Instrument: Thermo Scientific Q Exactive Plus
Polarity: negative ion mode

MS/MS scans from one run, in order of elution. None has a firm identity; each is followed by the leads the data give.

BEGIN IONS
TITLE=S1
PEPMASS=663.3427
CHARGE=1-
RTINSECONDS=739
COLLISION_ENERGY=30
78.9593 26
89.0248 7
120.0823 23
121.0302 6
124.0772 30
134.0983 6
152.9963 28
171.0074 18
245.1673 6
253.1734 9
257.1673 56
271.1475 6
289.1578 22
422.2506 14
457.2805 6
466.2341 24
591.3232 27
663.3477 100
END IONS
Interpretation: Formula: undetermined. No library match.

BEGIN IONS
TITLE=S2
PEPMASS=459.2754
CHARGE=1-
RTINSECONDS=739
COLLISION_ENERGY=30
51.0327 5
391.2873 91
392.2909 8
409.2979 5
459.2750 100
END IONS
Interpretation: Ion formula probably C25H40NaO6-. Another ion of the same compound would help confirm this.

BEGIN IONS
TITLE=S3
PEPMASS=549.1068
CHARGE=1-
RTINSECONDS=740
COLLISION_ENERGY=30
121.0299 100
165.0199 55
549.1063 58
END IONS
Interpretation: Tentatively O=C(O)c1ccc(C(=O)OCCOC(=O)c2ccc(C(=O)OCCOC(=O)c3ccc(C(=O)O)cc3)cc2)cc1 or a related isomer (C28H22O12, [M-H]-).
Structure candidates for C28H22O12 [M-H]-, most likely first: 38% O=C(O)c1ccc(C(=O)OCCOC(=O)c2ccc(C(=O)OCCOC(=O)c3ccc(C(=O)O)cc3)cc2)cc1; 62% none of these
Peaks: 121.0299 C7H5O2-; 165.0199 C8H5O4-; 549.1063 precursor

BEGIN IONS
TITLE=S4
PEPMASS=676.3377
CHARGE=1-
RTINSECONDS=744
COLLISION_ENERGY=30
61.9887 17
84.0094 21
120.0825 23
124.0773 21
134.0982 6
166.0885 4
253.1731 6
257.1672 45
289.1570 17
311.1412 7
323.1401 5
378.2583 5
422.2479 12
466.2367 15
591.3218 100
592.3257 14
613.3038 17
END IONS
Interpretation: Formula: undetermined. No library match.

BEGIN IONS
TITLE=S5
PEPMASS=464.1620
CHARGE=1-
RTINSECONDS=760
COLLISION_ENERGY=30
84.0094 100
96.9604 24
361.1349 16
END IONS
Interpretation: Formula: undetermined. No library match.

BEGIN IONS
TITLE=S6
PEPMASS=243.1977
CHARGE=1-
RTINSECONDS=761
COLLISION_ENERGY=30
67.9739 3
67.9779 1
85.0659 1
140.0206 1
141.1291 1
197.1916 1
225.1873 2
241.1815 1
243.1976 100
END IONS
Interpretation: Ion formula probably C14H27O3-.

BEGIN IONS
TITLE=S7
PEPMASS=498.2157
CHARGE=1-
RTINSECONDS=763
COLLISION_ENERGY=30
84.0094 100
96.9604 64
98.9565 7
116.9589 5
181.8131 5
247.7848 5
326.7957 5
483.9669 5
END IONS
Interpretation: Candidate ion formulas, none certain: C24H36NO8S- (score 0.24, explains 56%). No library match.

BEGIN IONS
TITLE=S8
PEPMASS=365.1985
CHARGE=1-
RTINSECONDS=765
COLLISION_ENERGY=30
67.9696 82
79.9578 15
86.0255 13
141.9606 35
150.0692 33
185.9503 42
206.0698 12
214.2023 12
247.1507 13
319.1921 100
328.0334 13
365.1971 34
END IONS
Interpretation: Ion formula C20H29O6-; adduct and structure open. This scan alone may not settle the call. Some main peaks are unassigned, so the spectrum may be mixed.

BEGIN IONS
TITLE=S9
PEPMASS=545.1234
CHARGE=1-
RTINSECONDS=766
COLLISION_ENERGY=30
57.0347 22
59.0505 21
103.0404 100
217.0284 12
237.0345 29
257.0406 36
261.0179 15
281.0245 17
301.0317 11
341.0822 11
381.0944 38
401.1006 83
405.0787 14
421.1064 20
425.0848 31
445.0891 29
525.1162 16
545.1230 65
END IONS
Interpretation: Neutral losses: HF to 525.1162. Formula: undetermined. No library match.

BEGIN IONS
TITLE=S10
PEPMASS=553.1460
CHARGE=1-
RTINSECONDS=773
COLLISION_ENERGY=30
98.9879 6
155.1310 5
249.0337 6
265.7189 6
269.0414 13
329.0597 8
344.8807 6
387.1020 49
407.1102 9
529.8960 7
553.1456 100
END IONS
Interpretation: Formula: undetermined. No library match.

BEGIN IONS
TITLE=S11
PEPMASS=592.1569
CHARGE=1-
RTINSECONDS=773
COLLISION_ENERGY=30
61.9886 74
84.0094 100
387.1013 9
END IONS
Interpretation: Formula: undetermined. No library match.

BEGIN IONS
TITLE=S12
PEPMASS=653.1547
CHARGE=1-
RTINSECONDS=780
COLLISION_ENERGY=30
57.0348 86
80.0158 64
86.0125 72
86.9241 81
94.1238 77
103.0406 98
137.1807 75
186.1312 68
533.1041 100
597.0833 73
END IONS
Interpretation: Ion formula probably C32H29O15-. This scan alone may not settle the call. Some main peaks are unassigned, so the spectrum may be mixed.

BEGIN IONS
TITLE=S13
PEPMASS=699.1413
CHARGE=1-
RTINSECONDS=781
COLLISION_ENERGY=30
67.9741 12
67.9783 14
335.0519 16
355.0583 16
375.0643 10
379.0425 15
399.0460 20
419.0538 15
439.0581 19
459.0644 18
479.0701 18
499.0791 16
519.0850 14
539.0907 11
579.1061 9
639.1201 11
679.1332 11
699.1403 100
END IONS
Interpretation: Neutral losses: HF to 679.1332, C2H4O2 to 639.1201. Candidate ion formulas, none certain: C43H24FN2O5S- (score 0.15, explains 91%). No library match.

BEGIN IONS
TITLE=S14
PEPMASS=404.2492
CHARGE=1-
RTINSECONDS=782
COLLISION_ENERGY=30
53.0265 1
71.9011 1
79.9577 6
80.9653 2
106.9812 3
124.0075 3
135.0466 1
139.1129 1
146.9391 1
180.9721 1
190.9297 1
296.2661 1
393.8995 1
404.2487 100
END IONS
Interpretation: Ion formula probably C20H38NO5S-. This scan alone may not settle the call.
Peaks: 80.9653 HO3S-; 106.9812 C2H3O3S-; 124.0075 C2H6NO3S-; 139.1129 C9H15O-; 404.2487 precursor

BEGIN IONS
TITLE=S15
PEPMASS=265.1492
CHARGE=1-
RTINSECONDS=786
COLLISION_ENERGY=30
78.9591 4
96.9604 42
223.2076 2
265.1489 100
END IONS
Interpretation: Ion C12H25O4S-, likely [M-H]- of C12H26O4S; structure open. Likely class: Organic sulfuric acids and derivatives. This scan alone may not settle the call.
Structure candidates for C12H26O4S [M-H]-, most likely first: 30% Dodecyl sulfate, CCCCCCCCCCCCOS(=O)(=O)O; 4% dodecan-5-yl hydrogen sulfate, CCCCCCCC(CCCC)OS(=O)(=O)O; 3% dodecan-4-yl hydrogen sulfate, CCCCCCCCC(CCC)OS(=O)(=O)O; 63% none of these
Peaks: 96.9604 HO4S-; 265.1489 precursor
